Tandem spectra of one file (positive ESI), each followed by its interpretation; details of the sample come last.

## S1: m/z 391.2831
strong (>30%): 355.2628 [C24H35O2+ (loss of 2 H2O)] 213.1637 [C16H21+ (loss of C8H18O4)] 337.2517 [C24H33O+ (loss of 3 H2O)] 159.1183 [C12H15+]
medium (5-30%): 197.1339 [C15H17+ (loss of C9H22O4)] 133.1035 147.1178 [C11H15+] 145.1036 227.1791 [C17H23+ (loss of C7H16O4)] 356.2645 255.2110 [C19H27+ (loss of C5H12O4)] 247.1673 187.1493 [C14H19+] 185.1369 171.1191 135.1180 [C10H15+] 173.1337 [C13H17+] 211.1464 215.1791 [C16H23+ (loss of C8H16O4)] 241.1968 [C18H25+ (loss of C6H14O4)] 157.1028 [C12H13+] 107.0859 [C8H11+] 161.1324 [C12H17+] 199.1480 [C15H19+ (loss of C9H20O4)] 225.1650 181.1240 [C11H17O2+] 319.2434 [C24H31+ (loss of H8O4)] 201.1639 [C15H21+ (loss of C9H18O4)]
Assignment: Likely cholic acid, CC(CCC(=O)O)C1CCC2C3C(O)CC4CC(O)CCC4(C)C3CC(O)C12C or a close isomer (C24H40O5, [M+H-H2O]+). Class: Steroids and steroid derivatives. It comes off at 292 s.
Chance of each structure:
- 0.21 Apocholic acid, CC(CCC(=O)O)C1CCC2=C3CCC4CC(O)CCC4(C)C3CC(O)C21C as [M+H]+
- 0.12 cholic acid, CC(CCC(=O)O)C1CCC2C3C(O)CC4CC(O)CCC4(C)C3CC(O)C12C as [M+H-H2O]+
- 0.11 avicholic acid, CC(CCC(=O)O)C1C(O)CC2C3C(O)CC4CC(O)CCC4(C)C3CCC21C as [M+H-H2O]+
- 0.08 7alpha-hydroxy-3-oxo-5beta-cholan-24-oate, CC(CCC(=O)O)C1CCC2C3C(O)CC4CC(=O)CCC4(C)C3CCC12C as [M+H]+
- 0.06 1,3,12-Trihydroxycholan-24-oic acid, CC(CCC(=O)O)C1CCC2C3CCC4CC(O)CC(O)C4(C)C3CC(O)C12C as [M+H-H2O]+
- 0.42 none of these

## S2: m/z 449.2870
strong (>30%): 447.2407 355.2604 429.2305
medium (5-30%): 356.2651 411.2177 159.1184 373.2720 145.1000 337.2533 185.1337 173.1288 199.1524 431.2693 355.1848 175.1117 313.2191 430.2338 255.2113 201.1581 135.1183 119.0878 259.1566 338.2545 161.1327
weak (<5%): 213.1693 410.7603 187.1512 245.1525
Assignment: Best ion formula, uncertain: C24H42NaO6+. Another ion of the same compound would help confirm this. Much of the strong signal is not assigned to this ion. It comes off at 295 s.

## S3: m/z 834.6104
strong (>30%): 355.2608 373.2719 [C24H37O3+] 431.2745 [C33H35+]
medium (5-30%): 356.2650 374.2751 426.3183 [C31H40N+] 391.2818 427.3235
weak (<5%): 449.2865 [C33H37O+]
Assignment: Ion formula C48H84NO10+; adduct and structure open. Class: Steroids and steroid derivatives. It comes off at 297 s.

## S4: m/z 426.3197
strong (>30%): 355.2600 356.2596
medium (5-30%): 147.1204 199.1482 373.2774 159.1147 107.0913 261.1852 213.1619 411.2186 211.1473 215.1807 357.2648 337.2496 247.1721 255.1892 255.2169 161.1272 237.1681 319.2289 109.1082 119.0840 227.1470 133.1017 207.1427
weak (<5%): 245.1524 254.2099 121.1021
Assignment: Ion formula C24H44NO5+; adduct and structure open. It comes off at 302 s.

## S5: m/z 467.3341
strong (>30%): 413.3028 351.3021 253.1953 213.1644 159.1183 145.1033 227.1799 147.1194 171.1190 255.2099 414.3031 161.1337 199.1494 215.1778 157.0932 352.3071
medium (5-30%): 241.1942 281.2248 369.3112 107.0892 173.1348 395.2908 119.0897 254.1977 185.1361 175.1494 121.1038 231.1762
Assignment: Ion formula C27H47O6+; adduct and structure open. This scan alone may not settle the call. It comes off at 303 s.

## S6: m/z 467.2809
strong (>30%): 351.3025 413.3045 253.1937 [C19H25+] 213.1660 227.1803 [C17H23+] 352.3040
medium (5-30%): 255.2066 369.3101 173.1353 [C10H21S+] 281.2240 161.1363 [C9H21S+] 159.1171 [C12H15+] 147.1189 215.1808 [C16H23+] 145.1028 [C11H13+] 199.1502 [C15H19+] 171.1200 [C10H19S+] 185.1354 [C11H21S+] 187.1480 [C14H19+] 395.2922 107.0893 119.0892 [C6H15S+] 241.1962 [C18H25+] 157.1019 [C12H13+] 254.1952 201.1656 [C15H21+] 121.1043 149.1359
Assignment: Likely formula C26H46O7S ([M+H-2H2O]+, ion C26H43O5S+). It comes off at 304 s.

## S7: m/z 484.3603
strong (>30%): 413.3033 [C27H41O3+ (loss of H9NO3)] 431.3160 [C27H43O4+ (loss of 2 H2O + NH3)] 414.3095
medium (5-30%): 305.2061 199.1508 253.1864 213.1654 [C16H21+] 351.3051 [C26H39+ (loss of CH11NO6)] 367.3029 [C26H39O+ (loss of CH11NO5)] 161.1285 147.1212 477.2946 469.2832 319.2190 255.2104 [C19H27+] 367.2769 145.1010 [C11H13+] 227.1801 [C17H23+] 131.0892 175.1477 [C13H19+] 187.1468 413.2016 432.3139 [C26H42NO4+ (loss of CH8O2)] 201.1654 [C15H21+] 415.3068 432.2961 173.1243 203.1860
Assignment: Likely formula C27H46O6 ([M+NH4]+, ion C27H50NO6+). Class: Steroids and steroid derivatives. It comes off at 308 s.
Chance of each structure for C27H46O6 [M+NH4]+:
- 0.21 CC(CCCC(CO)C(=O)O)C1CCC2C3C(O)CC4CC(O)CCC4(C)C3CC(O)C12C
- 0.10 CC(CCC(O)C(C)C(=O)O)C1CCC2C3C(O)CC4CC(O)CCC4(C)C3CC(O)C12C
- 0.06 CC(CC(O)CC(C)C1CCC2C3C(O)CC4CC(O)CCC4(C)C3CC(O)C12C)C(=O)O
- 0.04 CCC1C(O)C2C(CC(O)C3(C)C(C(C)CC(CO)C(=O)O)CCC23)C2(C)CCC(O)CC12
- 0.59 none of these

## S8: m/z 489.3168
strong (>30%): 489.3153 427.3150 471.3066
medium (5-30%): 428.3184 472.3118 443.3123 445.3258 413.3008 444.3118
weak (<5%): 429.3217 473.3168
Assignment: Ion formula C27H46NaO6+; adduct and structure open. This scan alone may not settle the call. It comes off at 313 s.

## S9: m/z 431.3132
strong (>30%): 413.3023 145.1024 [C11H13+] 305.2099 [C19H29O3+ (loss of C8H14O)] 159.1188 213.1661 [C16H21+] 147.1176 [C11H15+] 199.1489 [C15H19+] 319.2264 [C20H31O3+ (loss of C7H12O)] 431.3114 367.2975 [C26H39O+ (loss of CH2O2 + H2O)]
medium (5-30%): 133.1038 107.0895 161.1333 [C12H17+] 227.1791 [C17H23+] 414.3070 171.1179 [C13H15+] 255.2113 [C19H27+ (loss of C8H16O4)] 119.0880 173.1334 [C13H17+] 185.1304 121.1036 241.1960 [C18H25+ (loss of C9H18O4)] 187.1468 215.1810 [C16H23+] 231.1744 [C16H23O+] 105.0724 157.1018 [C12H13+] 201.1644 [C15H21+]
Assignment: Ion formula C27H43O4+; adduct and structure open. Class: Steroids and steroid derivatives. It comes off at 314 s.

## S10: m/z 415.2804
strong (>30%): 415.2806 [C24H40NaO4+ precursor]
medium (5-30%): 119.0871 [C9H11+]
weak (<5%): 109.1054 357.2777 135.1186 [C10H15+] 413.2383 413.2636 135.0856 119.0703 [C5H11O3+] 107.0907 358.2612 201.1730 395.2198 175.1471 120.0940 181.1245 195.1378 147.1178 [C11H15+] 149.1371 185.1337 [C14H17+] 96.0927 235.1776 254.2038 189.1632 101.0586 [C5H9O2+] 194.1299 105.0716 197.1363
Assignment: Best ion formula, uncertain: C24H40NaO4+. It comes off at 321 s.
Chance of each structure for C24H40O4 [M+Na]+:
- 0.11 Deoxycholic acid, CC(CCC(=O)O)C1CCC2C3CCC4CC(O)CCC4(C)C3CC(O)C12C
- 0.05 ChenoDeoxyCholic acid, CC(CCC(=O)O)C1CCC2C3C(O)CC4CC(O)CCC4(C)C3CCC12C
- 0.04 Hyodeoxycholic acid, CC(CCC(=O)O)C1CCC2C3CC(O)C4CC(O)CCC4(C)C3CCC12C
- 0.04 1beta,3alpha-Dihydroxy-5beta-cholan-24-oic Acid, CC(CCC(=O)O)C1CCC2C3CCC4CC(O)CC(O)C4(C)C3CCC12C
- 0.76 none of these

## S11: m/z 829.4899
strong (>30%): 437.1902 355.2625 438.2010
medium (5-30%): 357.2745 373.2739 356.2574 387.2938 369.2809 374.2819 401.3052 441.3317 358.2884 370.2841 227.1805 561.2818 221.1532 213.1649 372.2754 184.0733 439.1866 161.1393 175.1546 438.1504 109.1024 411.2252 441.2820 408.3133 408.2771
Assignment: Fragments with one fitting formula: 161.1393 C6H17N4O+, 109.1024 C8H13+. It comes off at 325 s.

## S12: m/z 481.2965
strong (>30%): 365.3195 383.3293 [C27H43O+ (loss of H2O4S)] 145.1032 257.2247 147.1189 159.1184 [C12H15+] 253.1959 [C19H25+] 173.1341 [C13H17+] 201.1645 [C15H21+] 161.1355 [C9H21S+] 215.1793 [C16H23+] 107.0886 255.2086 187.1469 366.3270 231.1768 213.1633 [C16H21+] 133.1040 [C7H17S+] 271.2396 271.2058 [C19H27O+]
medium (5-30%): 95.0913 384.3277 121.1009 [C9H13+] 109.1053 299.2325 199.1476 [C15H19+] 157.1030 [C12H13+] 135.1172 [C10H15+]
Assignment: Likely formula C27H48O7S ([M+H-2H2O]+, ion C27H45O5S+). Class: Steroids and steroid derivatives. It comes off at 327 s.

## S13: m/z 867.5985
strong (>30%): 445.2909 473.3216
medium (5-30%): 446.2934 474.3274 415.2806 [C24H40NaO4+] 471.3080 475.3269 447.2986 463.3032
Assignment: Best ion formula, uncertain: C50H84NaO10+. This scan alone may not settle the call. It comes off at 336 s.

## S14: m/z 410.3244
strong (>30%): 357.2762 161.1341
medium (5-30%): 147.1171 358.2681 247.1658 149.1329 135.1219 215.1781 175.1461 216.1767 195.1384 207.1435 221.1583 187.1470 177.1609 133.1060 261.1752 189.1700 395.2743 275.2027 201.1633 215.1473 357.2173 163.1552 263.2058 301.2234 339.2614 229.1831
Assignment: Ion formula C24H44NO4+; adduct and structure open. It comes off at 340 s.

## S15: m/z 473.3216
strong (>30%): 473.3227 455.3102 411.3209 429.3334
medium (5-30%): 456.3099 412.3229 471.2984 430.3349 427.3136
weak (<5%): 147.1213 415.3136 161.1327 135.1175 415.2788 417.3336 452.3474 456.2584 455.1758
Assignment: Best ion formula, uncertain: C27H46NaO5+. This scan alone may not settle the call. It comes off at 347 s.

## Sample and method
Source given for the study: animalia
Instrument: maXis
Preparation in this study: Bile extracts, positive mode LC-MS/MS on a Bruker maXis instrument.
Method: positive mode LC-MS/MS, maXis
Material: bile
Dataset: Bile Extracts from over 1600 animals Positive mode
